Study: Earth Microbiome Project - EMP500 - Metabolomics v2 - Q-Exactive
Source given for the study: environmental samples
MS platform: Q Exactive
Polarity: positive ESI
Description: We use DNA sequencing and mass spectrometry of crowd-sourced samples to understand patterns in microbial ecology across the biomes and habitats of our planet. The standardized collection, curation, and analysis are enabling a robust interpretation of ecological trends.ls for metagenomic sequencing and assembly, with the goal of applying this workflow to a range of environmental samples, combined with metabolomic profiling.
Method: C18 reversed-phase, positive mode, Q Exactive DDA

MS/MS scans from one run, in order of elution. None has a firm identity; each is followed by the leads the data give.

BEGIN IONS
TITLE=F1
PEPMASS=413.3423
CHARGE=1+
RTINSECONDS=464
63.8921 6
69.0702 12 C5H9+
81.0700 17 C6H9+
83.0856 12 C6H11+
90.9198 6
95.0854 12 C7H11+
97.1011 9 C7H13+
109.1008 7 C8H13+
123.1167 7 C9H15+
151.0753 100 C9H11O2+
165.0906 23 C10H13O2+
177.0912 16 C11H13O2+
181.9565 7
189.0902 10 C12H13O2+
191.1063 36 C12H15O2+
197.8842 6
205.1218 14 C13H17O2+
276.8557 7
END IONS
[M+H]+ of C28H44O2; a weak lead is CC(C)=CCCC(C)CCCC(C)=CCCC1(C)CCc2cc(O)c(C)c(C)c2O1 or something close to it. Likely class: Prenol lipids.
Possible structures for C28H44O2 [M+H]+ (probability): CC(C)=CCCC(C)CCCC(C)=CCCC1(C)CCc2cc(O)c(C)c(C)c2O1 37% | CC(=CCCC1(C)CCc2c(C)c(O)cc(C)c2O1)CCC=C(C)CCCC(C)C 20% | C=CC(C(C)CCC=C(C)CCCC(C)C)C1(C)CCc2c(C)c(O)cc(C)c2O1 3% | something else 40%

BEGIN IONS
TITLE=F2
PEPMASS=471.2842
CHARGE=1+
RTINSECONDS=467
79.0152 1
97.0258 1 C3H6NaO2+
148.9973 11 C2H7NaO4P+
205.0236 15 C5H11NaO5P+
363.2870 10 C21H40NaO3+
425.2426 3 C21H39NaO5P+ (loss of C2H6O)
453.2719 1
453.3314 1
471.2840 100 C23H45NaO6P+ precursor
END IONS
Ion C23H45NaO6P+, likely [M+Na]+ of C23H45O6P; structure open.
Possible structures for C23H45O6P [M+Na]+ (probability): CCCCCCCCC=CCCCCCCCC1OCC(COP(=O)(OC)OC)O1 6% | CCCCCCCCC=CCCCCCCCC1OCC(COP(=O)(O)OCC)O1 (in silico) 4% | something else 90%

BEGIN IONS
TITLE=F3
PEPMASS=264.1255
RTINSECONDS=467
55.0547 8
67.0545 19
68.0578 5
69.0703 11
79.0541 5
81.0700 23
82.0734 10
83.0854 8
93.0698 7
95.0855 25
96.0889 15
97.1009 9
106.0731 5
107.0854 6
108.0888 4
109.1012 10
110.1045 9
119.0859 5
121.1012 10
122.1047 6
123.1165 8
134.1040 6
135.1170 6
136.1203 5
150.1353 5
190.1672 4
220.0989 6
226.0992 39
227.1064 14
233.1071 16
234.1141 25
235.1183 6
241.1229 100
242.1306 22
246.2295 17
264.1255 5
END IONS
Mass differences fit CH2O to 234.1141. Low-mass fragments fit 135.1170 C10H15+, 123.1165 C9H15+, 121.1012 C9H13+, 119.0859 C9H11+, 109.1012 C8H13+, 107.0854 C8H11+, 97.1009 C7H13+, 95.0855 C7H11+, 93.0698 C7H9+, 83.0854 C6H11+, 81.0700 C6H9+, 69.0703 C5H9+, 67.0545 C5H7+.

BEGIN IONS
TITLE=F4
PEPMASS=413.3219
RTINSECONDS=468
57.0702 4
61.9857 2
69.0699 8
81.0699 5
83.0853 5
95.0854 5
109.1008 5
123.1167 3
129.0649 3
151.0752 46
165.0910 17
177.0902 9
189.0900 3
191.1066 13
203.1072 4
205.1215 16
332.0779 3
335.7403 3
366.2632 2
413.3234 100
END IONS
Low-mass fragments fit 165.0910 C10H13O2+, 151.0752 C9H11O2+, 123.1167 C9H15+, 109.1008 C8H13+, 95.0854 C7H11+, 83.0853 C6H11+, 81.0699 C6H9+, 69.0699 C5H9+, 57.0702 C4H9+.

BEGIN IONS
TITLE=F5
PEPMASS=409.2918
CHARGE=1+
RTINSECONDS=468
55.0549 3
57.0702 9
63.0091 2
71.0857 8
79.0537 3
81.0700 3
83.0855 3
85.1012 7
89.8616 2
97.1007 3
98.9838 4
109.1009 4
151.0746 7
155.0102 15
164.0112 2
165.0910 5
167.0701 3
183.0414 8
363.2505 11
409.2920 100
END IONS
Mass differences fit C2H6O to 363.2505. Low-mass fragments fit 165.0910 C10H13O2+, 109.1009 C8H13+, 97.1007 C7H13+, 85.1012 C6H13+, 83.0855 C6H11+, 81.0700 C6H9+, 79.0537 C6H7+, 71.0857 C5H11+, 57.0702 C4H9+. Ranked ion formulas (unconfirmed): C22H42NaO5+ 0.16.

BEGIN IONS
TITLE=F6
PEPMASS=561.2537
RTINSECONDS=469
62.9820 24
124.9375 12
170.9790 13
273.0228 5
447.2235 41 C22H39O5S2+
493.2663 100
END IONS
Best ion formula, uncertain: C27H45O8S2+. This scan alone may not settle the call.

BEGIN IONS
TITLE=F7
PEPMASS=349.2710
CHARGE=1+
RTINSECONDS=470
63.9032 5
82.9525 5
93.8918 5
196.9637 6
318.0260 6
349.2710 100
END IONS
Ion formula C20H38NaO3+; adduct and structure open. Another ion of the same compound would help confirm this.

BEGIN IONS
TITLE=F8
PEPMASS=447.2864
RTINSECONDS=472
55.0183 14 C3H3O+
55.0547 13 C4H7+
57.0340 2
57.0703 13 C4H9+
67.0546 7 C5H7+
69.0702 25 C5H9+
71.0858 9 C5H11+
79.0545 5 C6H7+
81.0700 13 C6H9+
83.0856 28 C6H11+
85.1012 5 C6H13+
93.0699 7 C7H9+
95.0855 13 C7H11+
97.0647 5 C6H9O+
97.1012 21 C7H13+
98.9841 26
107.0854 3
109.1011 7 C8H13+
111.0801 3
111.1168 7 C8H15+
121.1011 14 C9H13+
123.1165 4
125.1322 2
135.1168 12 C10H15+
149.1319 3
155.0103 67
183.0415 100 C10H8NaO2+
247.2413 2
265.2528 15 C18H33O+
447.2836 5 C28H40NaO3+ precursor
END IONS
Best ion formula, uncertain: C28H40NaO3+. Another ion of the same compound would help confirm this.

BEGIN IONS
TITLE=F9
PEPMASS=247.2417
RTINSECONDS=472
67.0545 11 C5H7+
69.0703 4
79.0544 6 C6H7+
81.0700 16 C6H9+
83.0857 3
93.0699 8 C7H9+
95.0855 17 C7H11+
97.1011 2
107.0857 7 C8H11+
109.1011 10 C8H13+
121.1011 23 C9H13+
123.1167 3
124.0869 100
135.1166 23 C10H15+
149.1327 7 C11H17+ (loss of C7H14)
163.1479 5 C12H19+ (loss of C6H12)
165.1131 3
165.1632 3
177.1638 3
247.2419 34 C18H31+ precursor
END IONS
Ion formula C18H31+; adduct and structure open.
Possible structures (probability): octadeca-7,9,12-trien-6-ol, CCCCCC=CCC=CC=CC(O)CCCCC as [M+H-H2O]+ 16% | octadeca-9,12,15-trien-8-ol, CCC=CCC=CCC=CC(O)CCCCCCC as [M+H-H2O]+ 8% | octadeca-3,6,9,12-tetraene, CCC=CCC=CCC=CCC=CCCCCC as [M+H]+ 6% | something else 70%

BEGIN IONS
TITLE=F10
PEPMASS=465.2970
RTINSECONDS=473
52.8960 4
55.0182 7 C3H3O+
55.0547 5 C4H7+
57.0703 5 C4H9+
69.0701 15 C5H9+
73.0284 5 C3H5O2+
81.0702 6 C6H9+
83.0857 14 C6H11+
84.0498 4
95.0852 8 C7H11+
97.1011 10 C7H13+
131.9638 5
137.0334 5
155.0099 10 C3H8O5P+
183.0416 23 C5H12O5P+
265.2516 7 C18H33O+
329.7434 5
339.2895 100 C21H39O3+
456.7172 6
END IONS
Ion C23H46O7P+, likely [M+H]+ of C23H45O7P; structure open. Likely class: Glycerophospholipids.
Possible structures for C23H45O7P [M+H]+ (probability): CCCCCCCCC=CCCCCCCCC(=O)OCC(O)COP(=O)(O)OCC 30% | CCCCCCCCC=CCCCCCCCC(=O)OCC(O)COP(=O)(OC)OC 14% | something else 56%

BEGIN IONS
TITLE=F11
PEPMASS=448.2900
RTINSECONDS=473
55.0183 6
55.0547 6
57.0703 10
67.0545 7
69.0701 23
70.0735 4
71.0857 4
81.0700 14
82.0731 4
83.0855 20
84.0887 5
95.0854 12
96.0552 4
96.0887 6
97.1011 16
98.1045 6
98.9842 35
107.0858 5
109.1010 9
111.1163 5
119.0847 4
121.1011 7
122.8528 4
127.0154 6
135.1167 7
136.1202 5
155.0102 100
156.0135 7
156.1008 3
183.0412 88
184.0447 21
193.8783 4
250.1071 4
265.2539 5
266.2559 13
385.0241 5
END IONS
Low-mass fragments fit 135.1167 C10H15+, 121.1011 C9H13+, 111.1163 C8H15+, 109.1010 C8H13+, 107.0858 C8H11+, 97.1011 C7H13+, 95.0854 C7H11+, 83.0855 C6H11+, 81.0700 C6H9+, 69.0701 C5H9+, 67.0545 C5H7+, 57.0703 C4H9+, 55.0183 C3H3O+.

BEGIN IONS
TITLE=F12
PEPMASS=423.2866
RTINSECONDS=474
55.0546 4 C4H7+
57.0339 11 C3H5O+
57.0703 10 C4H9+
67.0543 2
69.0701 11 C5H9+
71.0857 7 C5H11+
81.0700 6 C6H9+
83.0856 14 C6H11+
85.1011 6 C6H13+
93.0695 2
95.0853 7 C7H11+
97.1011 13 C7H13+
98.9841 54 H4O4P+
107.0855 3
109.1009 6 C8H13+
111.1165 7 C8H15+
116.9948 2
121.1007 2
123.1168 2
125.1322 2
127.0154 4 C2H8O4P+
135.1162 2
147.1170 2
155.0102 100 C3H8O5P+
183.0414 76 C5H12O5P+
END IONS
Probably LPA O-18:1, C21H43O6P, as [M+H]+.

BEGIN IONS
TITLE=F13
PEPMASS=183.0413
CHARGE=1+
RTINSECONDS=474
57.0339 7 C3H5O+
81.0700 5
95.0856 3
98.9841 100 H4O4P+ (loss of C5H8O)
116.9949 3
123.1164 3
147.1169 5
155.0102 89 C3H8O5P+ (loss of C2H4)
165.1273 4
183.0414 11 C5H12O5P+ precursor
END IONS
Ion C5H12O5P+, likely [M+H]+ of C5H11O5P; structure open. Likely class: Organic phosphoric acids and derivatives.
Possible structures for C5H11O5P [M+H]+ (probability): ethyl oxiran-2-ylmethyl hydrogen phosphate, CCOP(=O)(O)OCC1CO1 30% | CCOP1(=O)OCC(CO)O1 (in silico) 10% | CCOP1(=O)OCC(O)CO1 (in silico) 3% | something else 57%

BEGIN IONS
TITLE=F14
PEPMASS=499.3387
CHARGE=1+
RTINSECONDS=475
57.0703 76 C4H9+
85.0647 11 C5H9O+
127.0386 3 C6H7O3+
499.3380 100 C29H48NaO5+ precursor
END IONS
Best ion formula, uncertain: C29H48NaO5+. Another ion of the same compound would help confirm this.

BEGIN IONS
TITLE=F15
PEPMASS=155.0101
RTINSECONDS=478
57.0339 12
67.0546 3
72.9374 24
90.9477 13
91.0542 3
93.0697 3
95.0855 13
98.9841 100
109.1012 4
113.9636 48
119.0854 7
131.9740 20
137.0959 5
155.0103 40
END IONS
Ion formula C3H8O5P+; adduct and structure open.

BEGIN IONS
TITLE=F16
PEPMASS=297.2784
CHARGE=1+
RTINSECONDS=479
55.0547 36 C4H7+
57.0703 68 C4H9+
67.0545 31 C5H7+
69.0701 100 C5H9+
71.0858 45 C5H11+
79.0543 15 C6H7+
81.0700 71 C6H9+
83.0856 87 C6H11+
85.1012 30 C6H13+
93.0698 39 C7H9+
95.0855 77 C7H11+
97.0648 33 C6H9O+
97.1011 79 C7H13+
107.0855 45 C8H11+
109.1011 47 C8H13+
111.0804 27 C7H11O+
111.1168 38 C8H15+
121.1011 65 C9H13+
123.1167 22 C9H15+
125.0960 17 C8H13O+
125.1323 13 C9H17+
129.0910 7 C7H13O2+
135.1166 71 C10H15+
137.1323 11 C10H17+
139.1116 15 C9H15O+
149.1324 55 C11H17+
151.1478 11 C11H19+
153.1274 10 C10H17O+
163.1480 32 C12H19+
165.1633 9 C12H21+
167.1429 7 C11H19O+
177.1637 20
191.1792 17
247.2419 80 C18H31+ (loss of CH6O2)
265.2523 53 C18H33O+ (loss of CH4O)
297.2793 7 C19H37O2+ precursor
END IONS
A weak lead: FA 18:1 methyl ester, C19H36O2, [M+H]+.
